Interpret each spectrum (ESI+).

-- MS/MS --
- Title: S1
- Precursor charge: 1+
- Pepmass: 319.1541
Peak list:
301.143 <100> <C18H21O4+ (loss of H2O)>
319.154 <42> <C18H23O5+ precursor>
307.045 <4>
133.823 <4>
Interpretation: Likely formula C18H22O5 ([M+H]+, ion C18H23O5+). Estimated probability 0.74. It comes off at 17.6 min.

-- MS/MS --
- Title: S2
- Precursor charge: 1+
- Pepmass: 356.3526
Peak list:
356.353 <100> <C22H46NO2+ precursor>
95.085 <35> <C7H11+>
81.069 <35> <C6H9+>
109.101 <22> <C8H13+>
338.343 <21>
110.104 <15>
121.101 <15> <C9H13+>
294.316 <14>
246.228 <12>
83.085 <12> <C6H11+>
Interpretation: Tentative composition C22H46NO2+. Estimated probability 0.84. It comes off at 14.6 min.

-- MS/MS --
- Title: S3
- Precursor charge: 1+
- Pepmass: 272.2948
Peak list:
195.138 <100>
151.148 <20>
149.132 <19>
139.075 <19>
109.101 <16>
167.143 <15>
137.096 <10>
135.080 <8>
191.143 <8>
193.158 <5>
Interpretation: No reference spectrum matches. No confident formula. It comes off at 13.4 min.

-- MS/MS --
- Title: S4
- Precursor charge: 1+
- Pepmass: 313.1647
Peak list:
195.138 <100> <C12H19O2+>
109.101 <43> <C8H13+>
149.132 <41> <C11H17+>
151.148 <41> <C11H19+>
167.143 <40> <C11H19O+>
139.075 <35> <C8H11O2+>
95.085 <26> <C7H11+>
137.096 <16> <C9H13O+>
125.096 <15> <C8H13O+>
111.080 <11> <C7H11O+>
Interpretation: Tentative composition C16H25O6+. Estimated probability 0.69. It comes off at 13.6 min.

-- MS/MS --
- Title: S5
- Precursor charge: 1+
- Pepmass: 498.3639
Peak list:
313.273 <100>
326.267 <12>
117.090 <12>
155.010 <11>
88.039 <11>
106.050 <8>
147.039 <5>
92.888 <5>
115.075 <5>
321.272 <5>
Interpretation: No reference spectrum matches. No confident formula. Fragments with one fitting formula: 115.075 C6H11O2+, 106.050 C3H8NO3+, 88.039 C3H6NO2+. It comes off at 13.0 min.

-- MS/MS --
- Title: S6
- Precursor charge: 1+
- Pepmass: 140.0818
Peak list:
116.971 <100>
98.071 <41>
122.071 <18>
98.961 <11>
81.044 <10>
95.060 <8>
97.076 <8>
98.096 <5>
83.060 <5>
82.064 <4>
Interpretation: Likely formula C6H9N3O ([M+H]+, ion C6H10N3O+). Much of the strong signal is not assigned to this ion. It comes off at 16.2 min.

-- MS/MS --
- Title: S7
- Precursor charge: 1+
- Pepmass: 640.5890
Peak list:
283.263 <100> <C18H35O2+>
311.294 <30> <C20H39O2+>
255.232 <30> <C16H31O2+>
496.060 <4>
594.463 <4>
Interpretation: Tentative composition C39H78NO5+. It comes off at 16.5 min.

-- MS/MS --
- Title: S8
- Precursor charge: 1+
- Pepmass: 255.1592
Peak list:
95.049 <100> <C6H7O+>
111.080 <77> <C7H11O+>
141.054 <68> <C7H9O3+>
151.076 <66> <C9H11O2+>
83.085 <51> <C6H11+>
109.101 <46> <C8H13+>
247.267 <45>
143.142 <42> <C9H19O+>
122.944 <39>
198.234 <38>
Interpretation: Tentative composition C14H23O4+. Estimated probability 0.71. It comes off at 14.2 min.
Ranked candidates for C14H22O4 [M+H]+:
  3-[1,2,2-tris(prop-2-enoxy)ethoxy]prop-1-ene, C=CCOC(OCC=C)C(OCC=C)OCC=C 0.22
  CCOC(=O)C1C=CCC2OC(CC)(CC)OC21 0.04
  hept-6-enoyl hept-6-eneperoxoate, C=CCCCCC(=O)OOC(=O)CCCCC=C 0.04
  not listed 0.70

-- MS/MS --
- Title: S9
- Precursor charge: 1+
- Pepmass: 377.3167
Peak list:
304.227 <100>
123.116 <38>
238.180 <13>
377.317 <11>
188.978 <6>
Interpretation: Likely formula C23H40N2O2 ([M+H]+, ion C23H41N2O2+). It comes off at 13.4 min.

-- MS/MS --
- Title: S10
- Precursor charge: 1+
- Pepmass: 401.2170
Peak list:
339.345 <100>
129.054 <89> <C6H9O3+>
111.044 <84> <C6H7O2+>
201.112 <55> <C10H17O4+>
101.059 <46> <C5H9O2+>
147.065 <46> <C6H11O4+>
183.101 <29> <C10H15O3+>
383.370 <9>
88.075 <7>
338.343 <7>
Interpretation: Composition C20H33O8+; not identified further. Estimated probability 1.00. It comes off at 14.5 min.

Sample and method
Organism: Sorghum bicolor
Instrument: Orbitrap Fusion
Preparation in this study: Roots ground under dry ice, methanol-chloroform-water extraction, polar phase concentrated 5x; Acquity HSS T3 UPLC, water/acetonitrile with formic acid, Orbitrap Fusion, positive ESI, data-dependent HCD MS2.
Sample metadata: material: root; method: HSS T3 reversed-phase LC, positive ESI, Orbitrap Fusion; strain: accession PI56
Data set: Sorghum Root Metabolomics
Keywords: Sorghum, root, plant
